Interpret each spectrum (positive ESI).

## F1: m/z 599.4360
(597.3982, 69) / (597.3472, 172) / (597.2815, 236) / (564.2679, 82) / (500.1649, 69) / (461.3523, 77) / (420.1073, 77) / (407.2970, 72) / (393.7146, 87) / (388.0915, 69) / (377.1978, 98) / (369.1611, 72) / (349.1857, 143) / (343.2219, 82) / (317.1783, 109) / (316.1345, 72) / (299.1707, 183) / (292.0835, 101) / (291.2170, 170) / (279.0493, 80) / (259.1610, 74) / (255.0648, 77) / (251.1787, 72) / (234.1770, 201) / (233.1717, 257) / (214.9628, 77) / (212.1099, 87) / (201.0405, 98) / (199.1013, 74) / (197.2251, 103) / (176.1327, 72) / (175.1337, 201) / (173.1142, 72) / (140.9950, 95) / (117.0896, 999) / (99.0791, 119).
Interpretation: Tentatively PPG (10), CC(O)COC(C)COC(C)COC(C)COC(C)COC(C)COC(C)COC(C)COC(C)COC(C)CO (C30H62O11, [M+H]+). Class: Organooxygen compounds. Confidence 0.51. Retention 304 s.
Chance of each structure for C30H62O11 [M+H]+: PPG (10), CC(O)COC(C)COC(C)COC(C)COC(C)COC(C)COC(C)COC(C)COC(C)COC(C)CO 0.51; CC(O)COC(C)COC(C)COC(C)COC(C)COCC(C)OCC(C)OCC(C)OCC(C)OCC(C)O 0.16; not listed 0.33
Peak formulas, by exact mass: 407.2970 = C21H43O7+ loss of C9H20O4; 291.2170 = C15H31O5+; 251.1787 = C19H23+; 233.1717 = C12H25O4+; 197.2251 = C14H29+; 173.1142 = C9H17O3+; 117.0896 = C6H13O2+; 99.0791 = C6H11O+

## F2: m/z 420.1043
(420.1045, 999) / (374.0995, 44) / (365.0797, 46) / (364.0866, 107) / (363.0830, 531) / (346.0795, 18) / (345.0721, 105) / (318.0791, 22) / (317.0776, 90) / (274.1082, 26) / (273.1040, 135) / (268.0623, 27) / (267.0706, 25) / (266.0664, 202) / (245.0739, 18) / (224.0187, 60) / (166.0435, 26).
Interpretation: Likely iron adduct ion: FeC16H28O9+. Confidence 0.66. Retention 305 s.

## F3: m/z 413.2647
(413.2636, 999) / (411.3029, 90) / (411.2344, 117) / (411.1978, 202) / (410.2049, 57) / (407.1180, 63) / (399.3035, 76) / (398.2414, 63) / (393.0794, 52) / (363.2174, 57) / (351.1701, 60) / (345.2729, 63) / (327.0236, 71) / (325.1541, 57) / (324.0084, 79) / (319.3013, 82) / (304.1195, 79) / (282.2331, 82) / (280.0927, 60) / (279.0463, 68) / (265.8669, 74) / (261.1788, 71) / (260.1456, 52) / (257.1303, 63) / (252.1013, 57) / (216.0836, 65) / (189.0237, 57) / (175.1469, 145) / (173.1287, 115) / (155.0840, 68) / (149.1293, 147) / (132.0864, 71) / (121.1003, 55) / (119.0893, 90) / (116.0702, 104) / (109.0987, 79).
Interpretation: Best ion formula, uncertain: C24H38NaO4+. This scan alone may not settle the call. Retention 310 s.

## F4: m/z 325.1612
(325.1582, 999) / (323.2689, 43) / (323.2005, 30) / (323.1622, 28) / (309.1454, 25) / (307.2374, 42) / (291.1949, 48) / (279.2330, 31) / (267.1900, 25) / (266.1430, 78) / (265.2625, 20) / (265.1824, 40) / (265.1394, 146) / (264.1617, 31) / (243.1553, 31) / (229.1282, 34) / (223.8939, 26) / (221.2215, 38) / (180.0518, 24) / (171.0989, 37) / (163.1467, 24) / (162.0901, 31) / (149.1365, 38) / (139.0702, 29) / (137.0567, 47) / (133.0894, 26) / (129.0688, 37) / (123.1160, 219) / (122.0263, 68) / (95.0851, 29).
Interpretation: Best ion formula, uncertain: C15H26NaO6+. Retention 307 s.

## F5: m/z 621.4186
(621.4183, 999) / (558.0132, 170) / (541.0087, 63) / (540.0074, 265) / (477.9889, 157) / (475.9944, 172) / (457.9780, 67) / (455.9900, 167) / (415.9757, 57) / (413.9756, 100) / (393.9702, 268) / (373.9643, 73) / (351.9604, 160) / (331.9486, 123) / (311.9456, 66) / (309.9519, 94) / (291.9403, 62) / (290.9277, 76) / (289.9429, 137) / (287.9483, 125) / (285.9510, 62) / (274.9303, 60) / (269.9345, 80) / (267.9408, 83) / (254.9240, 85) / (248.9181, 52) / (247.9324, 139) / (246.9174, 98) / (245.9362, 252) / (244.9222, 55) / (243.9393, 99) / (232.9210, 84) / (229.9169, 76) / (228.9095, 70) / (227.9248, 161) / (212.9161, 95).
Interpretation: Best ion formula, uncertain: C30H62NaO11+. This ion alone may not settle the call. Some main peaks are unassigned, so the spectrum may be mixed. Retention 304 s.

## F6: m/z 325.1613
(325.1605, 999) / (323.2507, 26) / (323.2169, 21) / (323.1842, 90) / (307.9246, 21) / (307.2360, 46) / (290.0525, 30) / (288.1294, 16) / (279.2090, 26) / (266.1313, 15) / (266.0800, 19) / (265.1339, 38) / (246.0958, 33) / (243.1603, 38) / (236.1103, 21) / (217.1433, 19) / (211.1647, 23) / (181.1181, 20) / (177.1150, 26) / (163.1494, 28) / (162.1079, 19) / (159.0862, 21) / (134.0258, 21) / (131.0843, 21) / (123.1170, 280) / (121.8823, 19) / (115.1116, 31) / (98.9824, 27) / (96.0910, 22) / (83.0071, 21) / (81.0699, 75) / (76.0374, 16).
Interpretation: Best ion formula, uncertain: C15H26NaO6+. This scan alone may not settle the call. Confidence 0.80. Retention 305 s.
Peak formulas, by exact mass: 325.1605 = C15H26NaO6+ precursor; 217.1433 = C11H21O4+ loss of C4H5NaO2; 211.1647 = C11H24NaO2+ loss of C4H2O4; 181.1181 = C9H18NaO2+ loss of C6H8O4; 131.0843 = C10H11+ loss of C5H15NaO6; 123.1170 = C9H15+; 115.1116 = C7H15O+; 81.0699 = C6H9+

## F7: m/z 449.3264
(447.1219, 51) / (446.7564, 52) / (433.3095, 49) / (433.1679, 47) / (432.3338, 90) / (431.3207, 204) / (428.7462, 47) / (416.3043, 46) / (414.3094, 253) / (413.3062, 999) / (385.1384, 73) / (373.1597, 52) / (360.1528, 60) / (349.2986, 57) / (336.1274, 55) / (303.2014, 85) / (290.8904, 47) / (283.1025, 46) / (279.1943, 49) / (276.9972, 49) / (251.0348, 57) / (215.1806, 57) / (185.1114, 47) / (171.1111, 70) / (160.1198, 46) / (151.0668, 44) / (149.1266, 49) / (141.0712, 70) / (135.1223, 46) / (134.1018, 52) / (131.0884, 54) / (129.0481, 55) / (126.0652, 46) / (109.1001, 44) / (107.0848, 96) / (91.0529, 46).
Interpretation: Best ion formula, uncertain: C27H45O5+. Retention 302 s.

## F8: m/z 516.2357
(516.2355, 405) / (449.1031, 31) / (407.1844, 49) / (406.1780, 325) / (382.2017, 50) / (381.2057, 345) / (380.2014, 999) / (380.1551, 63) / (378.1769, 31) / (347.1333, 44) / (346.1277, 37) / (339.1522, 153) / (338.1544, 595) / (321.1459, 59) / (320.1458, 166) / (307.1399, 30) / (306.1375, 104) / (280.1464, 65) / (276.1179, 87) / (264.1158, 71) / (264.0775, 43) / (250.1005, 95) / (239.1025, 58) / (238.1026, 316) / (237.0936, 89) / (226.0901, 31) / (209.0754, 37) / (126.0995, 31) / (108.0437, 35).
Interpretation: Tentative formulas, best first: C24H39NO9P+ 0.13. Retention 312 s.

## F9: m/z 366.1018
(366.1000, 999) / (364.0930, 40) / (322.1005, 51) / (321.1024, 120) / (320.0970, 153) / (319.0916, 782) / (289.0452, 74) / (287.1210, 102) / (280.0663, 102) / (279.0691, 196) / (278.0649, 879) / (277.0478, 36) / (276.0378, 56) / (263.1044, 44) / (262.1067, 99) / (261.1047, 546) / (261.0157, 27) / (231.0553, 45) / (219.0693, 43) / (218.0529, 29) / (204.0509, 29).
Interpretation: Not annotated. Retention 308 s.

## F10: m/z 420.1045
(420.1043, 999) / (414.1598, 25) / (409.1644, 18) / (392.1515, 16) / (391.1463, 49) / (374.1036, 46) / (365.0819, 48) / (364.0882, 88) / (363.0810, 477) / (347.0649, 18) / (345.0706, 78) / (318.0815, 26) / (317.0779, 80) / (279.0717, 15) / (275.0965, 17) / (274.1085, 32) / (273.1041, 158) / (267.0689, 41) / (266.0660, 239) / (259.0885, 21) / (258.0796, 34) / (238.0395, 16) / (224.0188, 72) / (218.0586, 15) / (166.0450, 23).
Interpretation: Likely iron adduct ion: FeC16H28O9+. Confidence 0.66. Retention 303 s.

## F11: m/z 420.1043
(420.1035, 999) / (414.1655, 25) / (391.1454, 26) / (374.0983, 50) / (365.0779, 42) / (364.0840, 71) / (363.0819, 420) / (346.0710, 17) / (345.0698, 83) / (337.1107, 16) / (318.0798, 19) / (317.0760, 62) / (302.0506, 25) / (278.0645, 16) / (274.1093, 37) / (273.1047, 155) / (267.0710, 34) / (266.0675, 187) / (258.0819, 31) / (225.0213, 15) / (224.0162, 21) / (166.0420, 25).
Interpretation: Likely iron adduct ion: FeC16H28O9+. Confidence 0.66. Retention 306 s.

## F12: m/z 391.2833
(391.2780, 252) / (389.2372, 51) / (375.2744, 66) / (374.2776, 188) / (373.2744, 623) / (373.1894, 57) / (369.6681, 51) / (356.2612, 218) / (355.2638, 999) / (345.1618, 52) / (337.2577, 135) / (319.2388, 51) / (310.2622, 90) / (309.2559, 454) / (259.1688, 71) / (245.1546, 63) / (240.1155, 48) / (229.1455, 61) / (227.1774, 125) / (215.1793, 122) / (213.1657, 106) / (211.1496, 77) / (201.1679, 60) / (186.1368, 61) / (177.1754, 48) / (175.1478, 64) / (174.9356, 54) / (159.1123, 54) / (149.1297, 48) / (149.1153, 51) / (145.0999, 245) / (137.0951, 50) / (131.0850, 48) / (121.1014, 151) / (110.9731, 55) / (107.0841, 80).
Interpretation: Tentatively 12-Ketolithocholic acid, CC(CCC(=O)O)C1CCC2C3CCC4CC(O)CCC4(C)C3CC(=O)C12C (C24H38O4, [M+H]+). Class: Steroids and steroid derivatives. Confidence 0.57. Retention 310 s.
Chance of each structure for C24H38O4 [M+H]+: 12-Ketolithocholic acid, CC(CCC(=O)O)C1CCC2C3CCC4CC(O)CCC4(C)C3CC(=O)C12C 0.57; CC(CCC(=O)O)C1CCC2C3CCC4CCCCC4(C)C3C(=O)C(O)C12C 0.07; 3beta-Hydroxy-11-oxo-5beta-cholan-24-oic Acid, CC(CCC(=O)O)C1CCC2C3CCC4CC(O)CCC4(C)C3C(=O)CC12C 0.04; 3a,7k-chenodeoxy-cholic-acid, CC(CCC(=O)O)C1CCC2C3C(=O)CC4CC(O)CCC4(C)C3CCC12C 0.04; 7beta-Hydroxy-12-oxo-5beta-cholan-24-oic Acid, CC(CCC(=O)O)C1CCC2C3C(O)CC4CCCCC4(C)C3CC(=O)C12C 0.04; not listed 0.24
Peak formulas, by exact mass: 391.2780 = C24H39O4+ precursor; 373.2744 = C24H37O3+ loss of H2O; 319.2388 = C24H31+ loss of H8O4; 309.2559 = C23H33+ loss of CH6O4; 259.1688 = C17H23O2+ loss of C7H16O2; 227.1774 = C17H23+ loss of C7H16O4; 215.1793 = C16H23+ loss of C8H16O4; 175.1478 = C13H19+; 149.1297 = C11H17+; 149.1153 = C7H17O3+; 145.0999 = C11H13+; 137.0951 = C9H13O+; 131.0850 = C10H11+; 121.1014 = C9H13+; 107.0841 = C8H11+

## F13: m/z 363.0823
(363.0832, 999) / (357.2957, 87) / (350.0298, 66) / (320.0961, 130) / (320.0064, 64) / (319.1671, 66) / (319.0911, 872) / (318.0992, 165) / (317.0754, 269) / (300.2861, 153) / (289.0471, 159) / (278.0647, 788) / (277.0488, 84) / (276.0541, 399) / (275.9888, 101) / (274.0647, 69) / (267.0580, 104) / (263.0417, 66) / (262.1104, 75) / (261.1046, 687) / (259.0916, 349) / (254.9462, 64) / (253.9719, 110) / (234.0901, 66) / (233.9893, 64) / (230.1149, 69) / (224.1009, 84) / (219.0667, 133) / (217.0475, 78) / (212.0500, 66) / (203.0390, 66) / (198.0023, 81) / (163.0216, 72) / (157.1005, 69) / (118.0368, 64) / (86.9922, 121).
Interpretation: Neutral losses: CO2 to 319.0911, CH2O2 to 317.0754. Small ions: 157.1005 C12H13+. Retention 310 s.

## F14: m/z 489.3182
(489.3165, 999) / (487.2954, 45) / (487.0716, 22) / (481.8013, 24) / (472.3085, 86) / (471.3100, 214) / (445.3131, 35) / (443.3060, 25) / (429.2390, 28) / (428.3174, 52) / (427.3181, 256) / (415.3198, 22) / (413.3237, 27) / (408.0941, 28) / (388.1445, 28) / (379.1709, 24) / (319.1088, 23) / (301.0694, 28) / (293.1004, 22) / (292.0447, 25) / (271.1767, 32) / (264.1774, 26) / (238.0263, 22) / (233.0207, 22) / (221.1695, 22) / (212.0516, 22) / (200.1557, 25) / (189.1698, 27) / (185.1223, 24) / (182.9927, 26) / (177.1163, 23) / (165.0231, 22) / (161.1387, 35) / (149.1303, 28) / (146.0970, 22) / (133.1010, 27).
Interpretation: Best ion formula, uncertain: C29H45O6+. This scan alone may not settle the call. Confidence 0.85. Retention 301 s.
Peak formulas, by exact mass: 489.3165 = C29H45O6+ precursor; 471.3100 = C29H43O5+ loss of H2O; 427.3181 = C28H43O3+ loss of CH2O3; 415.3198 = C27H43O3+ loss of C2H2O3; 293.1004 = C15H17O6+ loss of C14H28; 149.1303 = C11H17+; 133.1010 = C10H13+

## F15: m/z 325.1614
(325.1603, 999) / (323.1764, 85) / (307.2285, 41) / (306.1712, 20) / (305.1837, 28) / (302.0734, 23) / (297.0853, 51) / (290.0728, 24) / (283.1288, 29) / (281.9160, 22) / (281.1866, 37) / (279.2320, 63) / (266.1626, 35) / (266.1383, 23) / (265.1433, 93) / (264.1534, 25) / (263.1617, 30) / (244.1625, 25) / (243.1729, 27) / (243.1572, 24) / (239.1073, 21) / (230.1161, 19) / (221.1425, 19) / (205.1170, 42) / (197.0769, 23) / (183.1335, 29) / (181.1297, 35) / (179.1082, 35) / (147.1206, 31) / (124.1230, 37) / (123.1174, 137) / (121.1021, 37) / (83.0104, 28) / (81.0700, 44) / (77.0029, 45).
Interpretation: Best ion formula, uncertain: C15H26NaO6+. This scan alone may not settle the call. Retention 304 s.

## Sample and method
Sample origin: Homo sapiens
Instrument: maXis
Study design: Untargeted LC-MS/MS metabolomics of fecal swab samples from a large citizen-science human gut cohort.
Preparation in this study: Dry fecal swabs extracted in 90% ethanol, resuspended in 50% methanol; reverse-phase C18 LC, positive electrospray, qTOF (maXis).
Clinical group: unhealthy (not otherwise specified)
Material: feces
Extract: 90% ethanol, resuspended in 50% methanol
Project: AmericanGut3K dataset
Repository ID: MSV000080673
